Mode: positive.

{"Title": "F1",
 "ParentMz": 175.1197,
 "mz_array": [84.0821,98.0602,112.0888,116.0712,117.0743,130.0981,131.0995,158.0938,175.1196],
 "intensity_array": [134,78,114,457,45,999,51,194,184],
 "annotation": ["C5H10N+ loss of CH5N3O2","C5H8NO+ loss of CH7N3O","","C5H10NO2+ (piece *CCCC(N)C(=O)O)","","C5H12N3O+ loss of CH3NO","","C6H12N3O2+ loss of NH3","precursor"]}
[M+H]+ of C6H14N4O2, probably Arginine, NC(N)=NCCCC(N)C(=O)O. Likely class: Carboxylic acids and derivatives. Elutes at 32 s.
Ranked candidates for C6H14N4O2 [M+H]+: Arginine, NC(N)=NCCCC(N)C(=O)O 90%; not listed 10%

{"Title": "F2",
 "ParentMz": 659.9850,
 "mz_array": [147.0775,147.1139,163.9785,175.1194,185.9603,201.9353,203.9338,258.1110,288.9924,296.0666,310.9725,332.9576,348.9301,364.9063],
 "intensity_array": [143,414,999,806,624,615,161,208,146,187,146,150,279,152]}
Likely inorganic or metal-containing ion. This scan alone may not settle the call. Elutes at 36 s.

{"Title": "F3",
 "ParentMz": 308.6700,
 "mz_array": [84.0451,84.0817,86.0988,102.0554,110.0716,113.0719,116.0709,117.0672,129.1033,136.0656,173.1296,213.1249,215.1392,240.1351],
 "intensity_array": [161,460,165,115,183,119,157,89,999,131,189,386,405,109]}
Small ions: 102.0554 C4H8NO2+, 84.0817 C5H10N+, 84.0451 C4H6NO+. Commonly read as 84.0817 (lysine or pipecolate immonium), 84.0451 (glutamate or glutamine fragment), though other structures fit. Elutes at 65 s.

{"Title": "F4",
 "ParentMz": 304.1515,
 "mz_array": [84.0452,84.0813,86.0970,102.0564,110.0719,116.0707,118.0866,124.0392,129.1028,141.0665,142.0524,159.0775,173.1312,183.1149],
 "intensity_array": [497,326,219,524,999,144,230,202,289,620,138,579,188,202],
 "annotation": ["C4H6NO+","C5H10N+","C5H12N+","C4H8NO2+","C5H8N3+ loss of C7H14O6","C5H10NO2+ loss of C7H12N2O4","C5H12NO2+ loss of C7H10N2O4","C6H6NO2+ loss of C6H16N2O4","","C6H9N2O2+ loss of C6H13NO4","","C6H11N2O3+ loss of C6H11NO3","","C9H15N2O2+ loss of C3H7NO4"]}
Ion C12H22N3O6+, likely [M+H]+ of C12H21N3O6; structure open. Elutes at 65 s.
Ranked candidates for C12H21N3O6 [M+H]+: Gly-Glu-Val, CC(C)C(NC(=O)C(CCC(=O)O)NC(=O)CN)C(=O)O 23%; not listed 77%

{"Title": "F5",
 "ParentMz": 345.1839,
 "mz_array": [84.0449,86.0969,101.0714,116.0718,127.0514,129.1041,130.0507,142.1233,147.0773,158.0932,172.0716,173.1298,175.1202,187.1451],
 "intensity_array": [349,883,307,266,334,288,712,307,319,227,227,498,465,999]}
Small ions: 147.0773 C5H11N2O3+, 130.0507 C5H8NO3+, 116.0718 C5H10NO2+, 101.0714 C4H9N2O+, 86.0969 C5H12N+, 84.0449 C4H6NO+. Commonly read as 86.0969 (leucine or isoleucine immonium), 84.0449 (glutamate or glutamine fragment), though other structures fit. Elutes at 66 s.

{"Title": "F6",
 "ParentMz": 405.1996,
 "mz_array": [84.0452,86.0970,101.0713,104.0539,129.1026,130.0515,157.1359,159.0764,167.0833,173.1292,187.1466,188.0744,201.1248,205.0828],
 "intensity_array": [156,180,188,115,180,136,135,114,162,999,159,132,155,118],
 "annotation": ["C4H6NO+","C5H12N+","C4H9N2O+","","","C5H8NO3+","","C6H11N2O3+","C8H11N2O2+","C8H17N2O2+","","","C9H17N2O3+","C7H13N2O5+"]}
Ion formula probably C16H29N4O8+. Elutes at 72 s.

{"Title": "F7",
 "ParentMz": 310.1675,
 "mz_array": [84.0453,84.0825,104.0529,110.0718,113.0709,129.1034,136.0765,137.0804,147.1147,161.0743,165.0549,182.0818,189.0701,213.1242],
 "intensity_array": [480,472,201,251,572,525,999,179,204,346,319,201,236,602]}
Small ions: 113.0709 C5H9N2O+, 84.0453 C4H6NO+. Commonly read as 84.0453 (glutamate or glutamine fragment), though other structures fit. Elutes at 74 s.

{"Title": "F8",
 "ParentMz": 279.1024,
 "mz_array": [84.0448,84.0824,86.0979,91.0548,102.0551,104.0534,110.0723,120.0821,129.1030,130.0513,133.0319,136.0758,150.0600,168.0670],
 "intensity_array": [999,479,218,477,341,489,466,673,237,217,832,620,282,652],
 "annotation": ["C4H6NO+ loss of C6H13NO4S","","C5H12N+ loss of C5H7NO5S","C7H7+ loss of C3H12N2O5S","C4H8NO2+ (piece *CCC(N)C(=O)O)","C4H10NS+ loss of C6H9NO5","","","","C5H8NO3+ (piece *C(=O)CCC(N)C(=O)O)","C5H9O2S+ (piece *C(CCSC)C(=O)O)","C8H10NO+ loss of C2H9NO4S","C5H12NO2S+ (piece *NC(CCSC)C(=O)O)","C8H10NO3+ loss of C2H9NO2S"]}
[M+H]+ of C10H18N2O5S, probably gamma-Glutamylmethionine, CSCCC(NC(=O)CCC(N)C(=O)O)C(=O)O. Likely class: Carboxylic acids and derivatives. Elutes at 76 s.
Ranked candidates for C10H18N2O5S [M+H]+: gamma-Glutamylmethionine, CSCCC(NC(=O)CCC(N)C(=O)O)C(=O)O 74%; not listed 26%

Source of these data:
Organism: Kyphosus
MS platform: maXis
Preparation in this study: Digesta homogenized in 50% MeOH/H2O (1:20 w/v), extracted at 4 C, dried, reconstituted with sulfadimethoxine internal standard. Kinetex polar C18 column, water/acetonitrile with 0.1% formic acid, Bruker maXis HD qToF, ESI positive, DDA.
Study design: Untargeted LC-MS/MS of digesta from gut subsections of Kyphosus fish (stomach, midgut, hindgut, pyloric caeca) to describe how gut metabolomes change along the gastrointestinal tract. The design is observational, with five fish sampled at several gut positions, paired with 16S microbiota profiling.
Material: gut digesta
Method: polar C18, ESI positive, DDA, maXis HD
Extract: 50% MeOH/H2O
Gut section: pyloric caeca
Dataset: Fishgut Samples from Kona June 2019
Tags: fish, gut, GI tract, pyloric caecum, stomach
Accession: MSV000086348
